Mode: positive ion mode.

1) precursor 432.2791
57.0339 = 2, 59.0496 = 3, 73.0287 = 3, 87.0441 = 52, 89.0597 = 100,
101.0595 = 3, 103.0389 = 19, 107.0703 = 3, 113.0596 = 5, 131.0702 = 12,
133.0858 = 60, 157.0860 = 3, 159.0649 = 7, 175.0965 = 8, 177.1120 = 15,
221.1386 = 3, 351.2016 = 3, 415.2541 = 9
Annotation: [M+NH4]+ of C18H38O10, probably Nonaethylene glycol, OCCOCCOCCOCCOCCOCCOCCOCCOCCO. Class: Organooxygen compounds. tR 133 s.
Ranked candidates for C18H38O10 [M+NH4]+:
0.85 Nonaethylene glycol, OCCOCCOCCOCCOCCOCCOCCOCCOCCO
0.15 other

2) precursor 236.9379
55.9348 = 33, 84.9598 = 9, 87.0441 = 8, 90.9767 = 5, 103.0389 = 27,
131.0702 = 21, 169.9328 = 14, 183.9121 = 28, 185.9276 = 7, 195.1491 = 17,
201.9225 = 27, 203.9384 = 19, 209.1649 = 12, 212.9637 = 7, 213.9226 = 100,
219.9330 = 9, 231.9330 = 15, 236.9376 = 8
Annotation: Likely inorganic or metal-containing ion. tR 134 s.

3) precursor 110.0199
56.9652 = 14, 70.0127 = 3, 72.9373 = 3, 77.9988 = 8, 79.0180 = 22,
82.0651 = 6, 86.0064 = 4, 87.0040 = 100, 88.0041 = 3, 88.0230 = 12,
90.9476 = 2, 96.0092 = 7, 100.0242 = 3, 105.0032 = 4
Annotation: Reads as magnesium adduct ion (MgC2H4N3O+). This scan alone may not settle the call. tR 132 s.

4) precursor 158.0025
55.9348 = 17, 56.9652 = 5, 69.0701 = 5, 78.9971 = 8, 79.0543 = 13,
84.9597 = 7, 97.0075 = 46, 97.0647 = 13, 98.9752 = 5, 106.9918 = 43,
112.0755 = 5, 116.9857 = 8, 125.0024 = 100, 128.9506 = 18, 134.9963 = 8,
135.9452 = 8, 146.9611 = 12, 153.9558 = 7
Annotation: No confident match or formula. tR 130 s.

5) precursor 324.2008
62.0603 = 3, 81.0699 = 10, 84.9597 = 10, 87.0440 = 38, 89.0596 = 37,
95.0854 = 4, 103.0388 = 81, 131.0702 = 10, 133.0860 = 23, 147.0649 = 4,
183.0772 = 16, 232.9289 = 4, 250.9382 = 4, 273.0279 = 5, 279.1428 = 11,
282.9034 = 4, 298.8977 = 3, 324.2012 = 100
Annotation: Mass differences fit C2H7N to 279.1428. Best ion formula, uncertain: C14H30NO7+. This ion alone may not settle the call. tR 127 s.

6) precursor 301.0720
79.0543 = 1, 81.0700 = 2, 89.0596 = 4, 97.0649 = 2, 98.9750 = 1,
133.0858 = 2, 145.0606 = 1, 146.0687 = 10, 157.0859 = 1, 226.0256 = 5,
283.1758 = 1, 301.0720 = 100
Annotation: [M+Na]+ of C12H14N4O2S, probably Sulfisomidine, Cc1cc(NS(=O)(=O)c2ccc(N)cc2)nc(C)n1. tR 132 s.
Ranked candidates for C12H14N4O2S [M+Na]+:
0.80 Sulfisomidine, Cc1cc(NS(=O)(=O)c2ccc(N)cc2)nc(C)n1
0.20 other

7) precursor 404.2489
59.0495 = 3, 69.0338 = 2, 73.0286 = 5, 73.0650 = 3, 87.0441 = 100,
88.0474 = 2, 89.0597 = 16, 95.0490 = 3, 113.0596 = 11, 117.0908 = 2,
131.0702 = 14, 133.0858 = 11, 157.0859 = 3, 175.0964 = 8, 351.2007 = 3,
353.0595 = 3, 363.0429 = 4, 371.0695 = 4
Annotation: Best ion formula, uncertain: C16H38NO10+. This ion alone may not settle the call. tR 133 s.

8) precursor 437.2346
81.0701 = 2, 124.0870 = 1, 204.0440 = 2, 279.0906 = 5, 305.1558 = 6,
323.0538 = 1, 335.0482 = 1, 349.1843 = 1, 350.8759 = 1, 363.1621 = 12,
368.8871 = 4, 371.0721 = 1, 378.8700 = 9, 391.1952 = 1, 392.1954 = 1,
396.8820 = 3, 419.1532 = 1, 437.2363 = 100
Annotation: The ion is C18H38NaO10+. This ion alone may not settle the call. tR 133 s.

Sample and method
Organism or sample type: Homo sapiens
Mass spectrometer: Q Exactive
Study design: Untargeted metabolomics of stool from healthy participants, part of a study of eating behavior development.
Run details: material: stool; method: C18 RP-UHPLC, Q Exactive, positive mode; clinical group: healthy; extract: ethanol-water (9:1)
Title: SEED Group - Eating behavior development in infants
